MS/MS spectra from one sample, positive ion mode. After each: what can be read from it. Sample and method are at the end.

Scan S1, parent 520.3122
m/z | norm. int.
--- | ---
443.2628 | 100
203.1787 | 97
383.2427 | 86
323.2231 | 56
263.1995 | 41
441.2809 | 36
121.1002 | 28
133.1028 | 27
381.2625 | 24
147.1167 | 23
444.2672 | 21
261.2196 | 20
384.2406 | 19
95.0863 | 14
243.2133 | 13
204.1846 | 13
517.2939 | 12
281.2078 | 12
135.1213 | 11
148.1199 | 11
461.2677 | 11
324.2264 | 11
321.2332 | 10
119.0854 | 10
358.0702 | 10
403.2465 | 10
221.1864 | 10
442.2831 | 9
The ion is C25H46NO10+. A better scan would help confirm this. Confidence 0.92. It comes off at 348 s.
Peak formulas, by exact mass: 443.2628 C23H39O8+; 441.2809 C24H41O7+; 403.2465 C24H35O5+; 383.2427 C21H35O6+; 381.2625 C22H37O5+; 263.1995 C17H27O2+; 261.2196 C18H29O+; 203.1787 C15H23+; 147.1167 C11H15+; 121.1002 C9H13+; 119.0854 C9H11+; 95.0863 C7H11+

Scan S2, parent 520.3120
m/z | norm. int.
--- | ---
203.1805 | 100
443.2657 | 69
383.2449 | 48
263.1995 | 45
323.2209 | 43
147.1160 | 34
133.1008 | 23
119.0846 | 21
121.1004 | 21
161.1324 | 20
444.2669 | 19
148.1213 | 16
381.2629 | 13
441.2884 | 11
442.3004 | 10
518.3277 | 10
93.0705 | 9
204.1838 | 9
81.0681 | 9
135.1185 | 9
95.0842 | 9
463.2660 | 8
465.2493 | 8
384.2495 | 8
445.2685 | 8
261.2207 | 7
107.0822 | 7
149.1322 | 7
Ion formula probably C25H46NO10+. A better scan would help confirm this. Confidence 0.79. It comes off at 349 s.
Peak formulas, by exact mass: 443.2657 C23H39O8+; 383.2449 C24H33NO3+•; 381.2629 C22H37O5+; 323.2209 C19H31O4+; 263.1995 C17H27O2+; 261.2207 C18H29O+; 161.1324 C12H17+; 149.1322 C11H17+; 147.1160 C11H15+; 133.1008 C10H13+; 121.1004 C9H13+; 119.0846 C9H11+; 93.0705 C7H9+

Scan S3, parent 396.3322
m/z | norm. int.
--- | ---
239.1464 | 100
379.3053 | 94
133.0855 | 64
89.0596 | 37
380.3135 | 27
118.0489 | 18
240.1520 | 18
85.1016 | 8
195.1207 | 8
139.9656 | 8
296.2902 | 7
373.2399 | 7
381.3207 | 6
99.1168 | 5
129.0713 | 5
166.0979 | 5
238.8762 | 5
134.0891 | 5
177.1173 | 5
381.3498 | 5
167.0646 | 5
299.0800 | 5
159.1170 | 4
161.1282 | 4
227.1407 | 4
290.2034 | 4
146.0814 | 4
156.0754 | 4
The ion is C20H46NO6+. Likely class: Organooxygen compounds. A better scan would help confirm this. Confidence 0.98. It comes off at 350 s.
Peak formulas, by exact mass: 379.3053 C20H43O6+; 159.1170 C12H15+; 133.0855 C6H13O3+; 99.1168 C7H15+; 89.0596 C4H9O2+; 85.1016 C6H13+

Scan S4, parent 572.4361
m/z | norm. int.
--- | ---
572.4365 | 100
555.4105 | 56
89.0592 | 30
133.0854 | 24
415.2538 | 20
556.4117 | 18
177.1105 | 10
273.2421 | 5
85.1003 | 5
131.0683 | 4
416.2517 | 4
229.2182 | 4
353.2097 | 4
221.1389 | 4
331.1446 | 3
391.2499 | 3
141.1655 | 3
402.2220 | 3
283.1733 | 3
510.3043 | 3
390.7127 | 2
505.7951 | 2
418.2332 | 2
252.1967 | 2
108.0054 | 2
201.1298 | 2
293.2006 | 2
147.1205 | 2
Likely formula C28H58O10 ([M+NH4]+, ion C28H62NO10+). Confidence 0.70. It comes off at 351 s.
Chance of each structure for C28H58O10 [M+NH4]+: CCCCCCCCCCOCCOCCOCCOCCOCCOCCOCCOCCOCCO, p=0.29; other, p=0.71
Peak formulas, by exact mass: 572.4365 C28H62NO10+ precursor; 555.4105 C28H59O10+; 415.2538 C18H39O10+; 283.1733 C12H27O7+; 273.2421 C16H33O3+; 221.1389 C10H21O5+; 133.0854 C6H13O3+; 89.0592 C4H9O2+; 85.1003 C6H13+

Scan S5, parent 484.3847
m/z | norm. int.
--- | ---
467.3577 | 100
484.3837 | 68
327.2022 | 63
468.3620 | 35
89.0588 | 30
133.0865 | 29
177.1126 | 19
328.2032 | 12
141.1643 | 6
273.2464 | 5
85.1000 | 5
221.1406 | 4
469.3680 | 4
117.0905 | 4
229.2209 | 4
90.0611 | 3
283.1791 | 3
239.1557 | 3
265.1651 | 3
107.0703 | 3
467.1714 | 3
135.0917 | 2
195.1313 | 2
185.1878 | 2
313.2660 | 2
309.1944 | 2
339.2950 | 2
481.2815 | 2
Tentatively CCCCCCCCCCOCCOCCOCCOCCOCCOCCOCCO or a related isomer (C24H50O8, [M+NH4]+). Likely class: Organooxygen compounds. Confidence 0.58. It comes off at 352 s.
Chance of each structure for C24H50O8 [M+NH4]+: CCCCCCCCCCOCCOCCOCCOCCOCCOCCOCCO, p=0.58; CC(C)CCCCCCCOCCOCCOCCOCCOCCOCCOCCO, p=0.06; other, p=0.36
Peak formulas, by exact mass: 484.3837 C24H54NO8+ precursor; 467.3577 C24H51O8+; 327.2022 C14H31O8+; 177.1126 C8H17O4+; 141.1643 C10H21+; 133.0865 C6H13O3+; 89.0588 C4H9O2+; 85.1000 C6H13+

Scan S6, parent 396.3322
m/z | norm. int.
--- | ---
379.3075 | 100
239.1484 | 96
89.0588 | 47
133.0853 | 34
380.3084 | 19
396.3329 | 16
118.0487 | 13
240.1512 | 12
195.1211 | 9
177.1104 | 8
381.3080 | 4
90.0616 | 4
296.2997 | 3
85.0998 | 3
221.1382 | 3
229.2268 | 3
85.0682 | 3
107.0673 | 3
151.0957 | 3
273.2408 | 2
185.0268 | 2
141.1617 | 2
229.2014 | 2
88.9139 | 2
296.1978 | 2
Likely formula C20H42O6 ([M+NH4]+, ion C20H46NO6+). Likely class: Organooxygen compounds. A better scan would help confirm this. Confidence 0.87. It comes off at 352 s.
Chance of each structure for C20H42O6 [M+NH4]+: 2-[2-[2-[2-(2-decoxyethoxy)ethoxy]ethoxy]ethoxy]ethanol, CCCCCCCCCCOCCOCCOCCOCCOCCO, p=0.36; CCCCCCC(C)CCOCCOCCOCCOCCOCCO, p=0.06; CCC(C)CCCCCCOCCOCCOCCOCCOCCO, p=0.05; CC(C)CCCC(C)CCOCCOCCOCCOCCOCCO, p=0.04; other, p=0.49
Peak formulas, by exact mass: 396.3329 C20H46NO6+ precursor; 239.1484 C10H23O6+; 195.1211 C8H19O5+; 133.0853 C6H13O3+; 89.0588 C4H9O2+

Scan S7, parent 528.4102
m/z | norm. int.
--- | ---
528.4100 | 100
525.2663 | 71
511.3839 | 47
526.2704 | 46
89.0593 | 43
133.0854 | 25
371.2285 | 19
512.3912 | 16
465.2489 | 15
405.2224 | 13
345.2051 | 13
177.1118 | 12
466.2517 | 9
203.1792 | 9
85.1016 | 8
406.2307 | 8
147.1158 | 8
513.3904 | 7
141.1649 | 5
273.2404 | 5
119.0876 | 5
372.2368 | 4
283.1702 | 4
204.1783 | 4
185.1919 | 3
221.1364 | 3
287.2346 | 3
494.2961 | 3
Likely formula C26H54O9 ([M+NH4]+, ion C26H58NO9+). It comes off at 352 s.

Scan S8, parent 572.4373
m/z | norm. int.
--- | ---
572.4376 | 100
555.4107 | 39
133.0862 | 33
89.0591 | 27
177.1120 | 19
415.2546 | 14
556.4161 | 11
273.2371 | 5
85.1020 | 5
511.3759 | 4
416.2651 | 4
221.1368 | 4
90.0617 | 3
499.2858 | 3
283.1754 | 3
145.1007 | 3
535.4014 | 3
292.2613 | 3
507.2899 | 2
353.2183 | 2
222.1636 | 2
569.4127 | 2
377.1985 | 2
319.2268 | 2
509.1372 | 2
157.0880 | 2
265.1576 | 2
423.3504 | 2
Tentatively CCCCCCCCCCOCCOCCOCCOCCOCCOCCOCCOCCOCCO or a related isomer (C28H58O10, [M+NH4]+). Likely class: Organooxygen compounds. Confidence 0.51. It comes off at 352 s.
Chance of each structure for C28H58O10 [M+NH4]+: CCCCCCCCCCOCCOCCOCCOCCOCCOCCOCCOCCOCCO, p=0.51; CC(C)CCCCCCCOCCOCCOCCOCCOCCOCCOCCOCCOCCO, p=0.04; other, p=0.45
Peak formulas, by exact mass: 572.4376 C28H62NO10+ precursor; 555.4107 C28H59O10+; 415.2546 C18H39O10+; 292.2613 C19H34NO+; 283.1754 C12H27O7+; 265.1576 C19H21O+; 221.1368 C10H21O5+; 177.1120 C8H17O4+; 145.1007 C11H13+; 133.0862 C6H13O3+; 89.0591 C4H9O2+; 85.1020 C6H13+

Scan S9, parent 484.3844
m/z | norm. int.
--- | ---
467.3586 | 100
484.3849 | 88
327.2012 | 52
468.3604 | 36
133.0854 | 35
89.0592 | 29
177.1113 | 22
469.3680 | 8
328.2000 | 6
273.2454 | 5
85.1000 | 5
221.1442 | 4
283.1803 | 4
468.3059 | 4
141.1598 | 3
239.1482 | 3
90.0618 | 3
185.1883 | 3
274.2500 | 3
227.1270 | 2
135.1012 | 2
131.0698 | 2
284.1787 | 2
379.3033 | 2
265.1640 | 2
Tentatively CCCCCCCCCCOCCOCCOCCOCCOCCOCCOCCO or a related isomer (C24H50O8, [M+NH4]+). Likely class: Organooxygen compounds. Confidence 0.58. It comes off at 352 s.
Chance of each structure for C24H50O8 [M+NH4]+: CCCCCCCCCCOCCOCCOCCOCCOCCOCCOCCO, p=0.58; CC(C)CCCCCCCOCCOCCOCCOCCOCCOCCOCCO, p=0.06; other, p=0.36
Peak formulas, by exact mass: 484.3849 C24H54NO8+ precursor; 467.3586 C24H51O8+; 327.2012 C14H31O8+; 177.1113 C8H17O4+; 133.0854 C6H13O3+; 89.0592 C4H9O2+; 85.1000 C6H13+

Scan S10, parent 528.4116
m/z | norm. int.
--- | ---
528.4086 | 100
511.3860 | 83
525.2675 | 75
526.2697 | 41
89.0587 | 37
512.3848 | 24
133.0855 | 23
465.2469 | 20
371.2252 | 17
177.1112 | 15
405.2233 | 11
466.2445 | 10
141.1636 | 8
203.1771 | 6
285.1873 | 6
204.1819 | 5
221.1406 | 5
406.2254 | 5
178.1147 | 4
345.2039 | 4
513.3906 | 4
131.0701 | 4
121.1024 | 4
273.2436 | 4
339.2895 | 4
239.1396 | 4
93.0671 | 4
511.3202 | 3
Likely formula C26H54O9 ([M+NH4]+, ion C26H58NO9+). It comes off at 353 s.

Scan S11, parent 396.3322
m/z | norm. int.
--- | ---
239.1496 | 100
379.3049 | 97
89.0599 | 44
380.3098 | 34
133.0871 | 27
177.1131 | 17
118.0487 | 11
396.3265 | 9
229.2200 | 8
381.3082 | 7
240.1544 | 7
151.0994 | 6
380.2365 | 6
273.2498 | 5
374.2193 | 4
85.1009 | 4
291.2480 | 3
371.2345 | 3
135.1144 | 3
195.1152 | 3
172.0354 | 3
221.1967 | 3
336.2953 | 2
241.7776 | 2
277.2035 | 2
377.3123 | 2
Tentatively 2-[2-[2-[2-(2-decoxyethoxy)ethoxy]ethoxy]ethoxy]ethanol, CCCCCCCCCCOCCOCCOCCOCCOCCO or a related isomer (C20H42O6, [M+NH4]+). Likely class: Organooxygen compounds. A better scan would help confirm this. Confidence 0.52. It comes off at 353 s.
Chance of each structure for C20H42O6 [M+NH4]+: 2-[2-[2-[2-(2-decoxyethoxy)ethoxy]ethoxy]ethoxy]ethanol, CCCCCCCCCCOCCOCCOCCOCCOCCO, p=0.52; CCCCC(C)CCCCOCCOCCOCCOCCOCCO, p=0.06; CCCCCC(CCC)COCCOCCOCCOCCOCCO, p=0.04; other, p=0.38
Peak formulas, by exact mass: 396.3265 C20H46NO6+ precursor; 379.3049 C20H43O6+; 239.1496 C10H23O6+; 89.0599 C4H9O2+

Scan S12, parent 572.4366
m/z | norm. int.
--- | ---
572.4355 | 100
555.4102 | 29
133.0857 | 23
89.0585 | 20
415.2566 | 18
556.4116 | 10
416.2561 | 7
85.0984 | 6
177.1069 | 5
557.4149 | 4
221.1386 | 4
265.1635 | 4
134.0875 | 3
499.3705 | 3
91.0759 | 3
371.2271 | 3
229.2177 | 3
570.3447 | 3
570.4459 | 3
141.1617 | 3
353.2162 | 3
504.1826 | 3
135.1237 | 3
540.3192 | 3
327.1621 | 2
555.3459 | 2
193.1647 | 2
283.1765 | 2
Ion formula probably C28H62NO10+. A better scan would help confirm this. It comes off at 353 s.

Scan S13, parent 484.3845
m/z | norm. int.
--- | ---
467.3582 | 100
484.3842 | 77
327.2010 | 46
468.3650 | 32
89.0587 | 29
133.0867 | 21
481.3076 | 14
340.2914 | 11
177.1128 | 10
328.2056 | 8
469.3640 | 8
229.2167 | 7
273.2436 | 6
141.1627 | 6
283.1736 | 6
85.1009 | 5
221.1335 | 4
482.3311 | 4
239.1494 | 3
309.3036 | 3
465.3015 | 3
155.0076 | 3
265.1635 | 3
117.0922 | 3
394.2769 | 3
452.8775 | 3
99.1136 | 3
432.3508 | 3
Tentatively CCCCCCCCCCOCCOCCOCCOCCOCCOCCOCCO or a related isomer (C24H50O8, [M+NH4]+). Likely class: Organooxygen compounds. Confidence 0.57. It comes off at 353 s.
Chance of each structure for C24H50O8 [M+NH4]+: CCCCCCCCCCOCCOCCOCCOCCOCCOCCOCCO, p=0.57; CC(C)CCCCCCCOCCOCCOCCOCCOCCOCCOCCO, p=0.06; other, p=0.37
Peak formulas, by exact mass: 484.3842 C24H54NO8+ precursor; 467.3582 C24H51O8+; 327.2010 C14H31O8+; 283.1736 C12H27O7+; 229.2167 C14H29O2+; 177.1128 C8H17O4+; 141.1627 C10H21+; 89.0587 C4H9O2+; 85.1009 C6H13+

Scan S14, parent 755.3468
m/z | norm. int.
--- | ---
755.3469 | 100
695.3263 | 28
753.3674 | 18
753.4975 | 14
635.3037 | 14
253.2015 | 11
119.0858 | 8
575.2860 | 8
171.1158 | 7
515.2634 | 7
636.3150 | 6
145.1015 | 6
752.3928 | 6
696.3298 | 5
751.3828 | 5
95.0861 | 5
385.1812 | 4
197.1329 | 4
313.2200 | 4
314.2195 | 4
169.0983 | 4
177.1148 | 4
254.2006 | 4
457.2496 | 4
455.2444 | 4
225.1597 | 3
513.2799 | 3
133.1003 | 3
Ion formula probably C35H56NaO16+. This ion alone may not settle the call. Confidence 0.50. It comes off at 354 s.
Peak formulas, by exact mass: 755.3469 C35H56NaO16+ precursor; 636.3150 C33H48O12+•; 575.2860 C24H47O15+; 515.2634 C27H40NaO8+; 513.2799 C28H42NaO7+; 314.2195 C19H31NaO2+•; 197.1329 C15H17+; 171.1158 C13H15+; 145.1015 C11H13+; 133.1003 C10H13+; 119.0858 C9H11+; 95.0861 C7H11+

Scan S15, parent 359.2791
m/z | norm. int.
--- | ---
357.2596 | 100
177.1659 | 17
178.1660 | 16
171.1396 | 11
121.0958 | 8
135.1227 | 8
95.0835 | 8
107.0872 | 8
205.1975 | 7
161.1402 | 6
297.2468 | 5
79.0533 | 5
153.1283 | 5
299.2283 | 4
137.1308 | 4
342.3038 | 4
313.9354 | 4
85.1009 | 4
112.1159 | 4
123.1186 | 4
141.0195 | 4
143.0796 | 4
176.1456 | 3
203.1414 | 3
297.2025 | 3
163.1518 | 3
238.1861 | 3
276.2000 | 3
Ion formula probably C20H39O5+. Much of the strong signal is not assigned to this ion. It comes off at 355 s.

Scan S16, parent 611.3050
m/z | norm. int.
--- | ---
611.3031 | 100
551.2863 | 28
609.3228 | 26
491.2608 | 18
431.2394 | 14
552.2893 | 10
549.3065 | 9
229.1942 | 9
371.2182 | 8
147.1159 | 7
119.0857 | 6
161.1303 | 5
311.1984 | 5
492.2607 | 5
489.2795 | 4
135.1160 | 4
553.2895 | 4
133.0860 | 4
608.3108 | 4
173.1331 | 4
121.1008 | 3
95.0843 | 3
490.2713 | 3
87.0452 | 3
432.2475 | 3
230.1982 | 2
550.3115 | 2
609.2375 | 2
Ion formula probably C29H48NaO12+. A better scan would help confirm this. Confidence 0.88. It comes off at 356 s.
Peak formulas, by exact mass: 611.3031 C29H48NaO12+ precursor; 551.2863 C29H43O10+; 489.2795 C26H42NaO7+; 431.2394 C23H36NaO6+; 371.2182 C21H32NaO4+; 229.1942 C17H25+; 173.1331 C13H17+; 147.1159 C11H15+; 135.1160 C10H15+; 133.0860 C6H13O3+; 121.1008 C9H13+; 119.0857 C9H11+; 95.0843 C7H11+

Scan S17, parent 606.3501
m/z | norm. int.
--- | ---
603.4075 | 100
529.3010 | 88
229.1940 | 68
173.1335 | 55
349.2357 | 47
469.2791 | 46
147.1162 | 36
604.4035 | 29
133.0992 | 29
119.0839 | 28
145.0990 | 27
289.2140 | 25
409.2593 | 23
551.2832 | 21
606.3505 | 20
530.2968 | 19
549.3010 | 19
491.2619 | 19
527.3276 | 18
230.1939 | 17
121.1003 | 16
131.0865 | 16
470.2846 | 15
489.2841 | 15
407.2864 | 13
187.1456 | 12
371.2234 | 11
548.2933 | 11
Ion formula probably C29H52NO12+. A better scan would help confirm this. Confidence 0.77. It comes off at 356 s.
Peak formulas, by exact mass: 606.3505 C29H52NO12+ precursor; 530.2968 C26H44NO10+; 529.3010 C27H45O10+; 491.2619 C27H39O8+; 489.2841 C28H41O7+; 469.2791 C25H41O8+; 409.2593 C23H37O6+; 349.2357 C21H33O4+; 289.2140 C19H29O2+; 229.1940 C17H25+; 147.1162 C11H15+; 121.1003 C9H13+

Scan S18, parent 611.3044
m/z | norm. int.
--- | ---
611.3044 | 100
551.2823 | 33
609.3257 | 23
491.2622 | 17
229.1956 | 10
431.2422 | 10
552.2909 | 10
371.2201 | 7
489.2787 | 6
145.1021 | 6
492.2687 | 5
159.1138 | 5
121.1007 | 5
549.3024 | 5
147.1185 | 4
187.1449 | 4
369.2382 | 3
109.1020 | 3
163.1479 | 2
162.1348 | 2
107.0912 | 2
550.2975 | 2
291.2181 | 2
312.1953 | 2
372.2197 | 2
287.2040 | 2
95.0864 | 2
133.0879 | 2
Ion formula probably C29H48NaO12+. A better scan would help confirm this. Confidence 0.81. It comes off at 357 s.
Peak formulas, by exact mass: 611.3044 C29H48NaO12+ precursor; 551.2823 C27H44NaO10+; 549.3024 C28H46NaO9+; 489.2787 C26H42NaO7+; 431.2422 C23H36NaO6+; 371.2201 C21H32NaO4+; 369.2382 C22H34NaO3+; 229.1956 C17H25+; 163.1479 C12H19+; 121.1007 C9H13+; 109.1020 C8H13+; 95.0864 C7H11+

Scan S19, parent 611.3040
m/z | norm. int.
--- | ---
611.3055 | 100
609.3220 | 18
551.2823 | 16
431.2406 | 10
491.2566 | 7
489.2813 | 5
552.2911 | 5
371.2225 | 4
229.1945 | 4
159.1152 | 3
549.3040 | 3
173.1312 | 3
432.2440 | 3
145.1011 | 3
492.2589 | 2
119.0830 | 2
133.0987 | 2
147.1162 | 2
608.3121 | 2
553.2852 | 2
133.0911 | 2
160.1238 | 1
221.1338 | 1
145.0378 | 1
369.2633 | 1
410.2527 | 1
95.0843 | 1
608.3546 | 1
Ion formula probably C29H48NaO12+. A better scan would help confirm this. Confidence 0.88. It comes off at 358 s.
Peak formulas, by exact mass: 611.3055 C29H48NaO12+ precursor; 551.2823 C27H44NaO10+; 549.3040 C28H46NaO9+; 431.2406 C23H36NaO6+; 369.2633 C21H37O5+; 229.1945 C17H25+; 173.1312 C13H17+; 147.1162 C11H15+; 145.1011 C11H13+; 95.0843 C7H11+

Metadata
Organism: Homo sapiens
MS platform: maXis
Study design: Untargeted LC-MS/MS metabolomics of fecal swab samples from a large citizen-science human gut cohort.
Material: feces
Extract: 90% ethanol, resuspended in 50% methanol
Data set: AmericanGut3K dataset
MassIVE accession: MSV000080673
